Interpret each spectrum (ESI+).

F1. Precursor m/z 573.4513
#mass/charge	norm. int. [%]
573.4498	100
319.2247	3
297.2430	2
Ion formula probably C34H62NaO5+. It comes off at 23.4 min.
Assigned peaks: 573.4498: C34H62NaO5+ (precursor); 319.2247: C18H32NaO3+; 297.2430: C18H33O3+

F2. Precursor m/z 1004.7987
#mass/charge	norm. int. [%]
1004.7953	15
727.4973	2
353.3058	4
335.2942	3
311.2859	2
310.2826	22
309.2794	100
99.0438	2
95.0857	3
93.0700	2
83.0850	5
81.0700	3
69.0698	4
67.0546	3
Ion C56H110NO13+, likely [M+NH4]+ of C56H106O13; structure open. It comes off at 25.2 min.
Ranked candidates for C56H106O13 [M+NH4]+: CCCCCCCCC=CCCCCCCCC(=O)OCCOCCOCCOCCOCCOCCOCCOCCOCCOCCOC(=O)CCCCCCCC=CCCCCCCCC (in silico), p=14%; something else, p=86%
Assigned peaks: 1004.7953: C56H110NO13+ (precursor); 309.2794: C20H37O2+; 83.0850: C6H11+; 69.0698: C5H9+

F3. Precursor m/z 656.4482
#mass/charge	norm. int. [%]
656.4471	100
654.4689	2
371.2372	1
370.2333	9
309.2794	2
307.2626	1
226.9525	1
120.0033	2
Ranked ion formulas (unconfirmed): C34H62N3O9+ (score 0.09, explains 77%). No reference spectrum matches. It comes off at 23.2 min.

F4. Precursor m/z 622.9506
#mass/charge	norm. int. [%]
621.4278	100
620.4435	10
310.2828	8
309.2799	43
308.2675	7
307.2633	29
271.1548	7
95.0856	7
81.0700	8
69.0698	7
By mass alone: 95.0856 C7H11+, 81.0700 C6H9+, 69.0698 C5H9+. No confident formula. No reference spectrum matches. It comes off at 24.5 min.

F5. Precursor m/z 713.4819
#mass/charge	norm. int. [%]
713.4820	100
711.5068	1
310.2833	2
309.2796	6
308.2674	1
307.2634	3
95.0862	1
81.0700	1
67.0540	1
By mass alone: 95.0862 C7H11+, 81.0700 C6H9+, 67.0540 C5H7+. No confident formula. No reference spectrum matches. It comes off at 25.0 min.

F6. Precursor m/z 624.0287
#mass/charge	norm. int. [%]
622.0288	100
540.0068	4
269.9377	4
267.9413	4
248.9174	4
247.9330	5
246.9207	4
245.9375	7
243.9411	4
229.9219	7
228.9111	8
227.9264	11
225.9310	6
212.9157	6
Reads as inorganic or metal-containing ion. It comes off at 28.7 min.

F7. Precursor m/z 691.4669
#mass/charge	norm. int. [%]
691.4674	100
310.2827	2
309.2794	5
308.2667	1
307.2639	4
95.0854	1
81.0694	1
By mass alone: 95.0854 C7H11+, 81.0694 C6H9+. No confident formula. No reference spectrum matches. It comes off at 24.8 min.

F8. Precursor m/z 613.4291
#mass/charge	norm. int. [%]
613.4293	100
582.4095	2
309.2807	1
Ion C32H62NaO9+, likely [M+Na]+ of C32H62O9; structure open. This scan alone may not settle the call. It comes off at 25.5 min.
Ranked candidates for C32H62O9 [M+Na]+: CCCCCCCCC=CCCCCCCCC(=O)OCCOCCOCCOCCOCCOCCOCCO (in silico), p=15%; something else, p=85%
Assigned peaks: 613.4293: C32H62NaO9+ (precursor); 309.2807: C20H37O2+

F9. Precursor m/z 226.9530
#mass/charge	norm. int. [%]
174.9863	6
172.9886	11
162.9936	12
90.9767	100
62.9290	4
Reads as inorganic or metal-containing ion. This scan alone may not settle the call. It comes off at 27.1 min.

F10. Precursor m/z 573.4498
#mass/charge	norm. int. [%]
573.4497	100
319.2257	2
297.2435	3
Ion formula probably C34H62NaO5+. It comes off at 23.3 min.
Assigned peaks: 573.4497: C34H62NaO5+ (precursor); 297.2435: C18H33O3+

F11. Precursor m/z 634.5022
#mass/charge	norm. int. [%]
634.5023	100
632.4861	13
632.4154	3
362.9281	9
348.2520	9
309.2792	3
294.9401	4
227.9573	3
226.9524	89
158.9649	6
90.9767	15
Reads as inorganic or metal-containing ion. It comes off at 23.2 min.

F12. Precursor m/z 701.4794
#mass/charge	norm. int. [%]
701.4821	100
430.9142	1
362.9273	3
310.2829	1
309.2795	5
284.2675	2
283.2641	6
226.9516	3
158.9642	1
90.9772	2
[M+Na]+ of C36H70O11; a weak lead is CCCCCCCCC=CCCCCCCCC(=O)OCCOCCOCCOCCOCCOCCOCCOCCOCCO or something close to it. It comes off at 26.2 min.

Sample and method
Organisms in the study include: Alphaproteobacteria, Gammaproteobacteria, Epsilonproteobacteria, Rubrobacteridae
Mass spectrometer: maXis
Material: bacterial cells
Extract: acetone extract of biomass
Method: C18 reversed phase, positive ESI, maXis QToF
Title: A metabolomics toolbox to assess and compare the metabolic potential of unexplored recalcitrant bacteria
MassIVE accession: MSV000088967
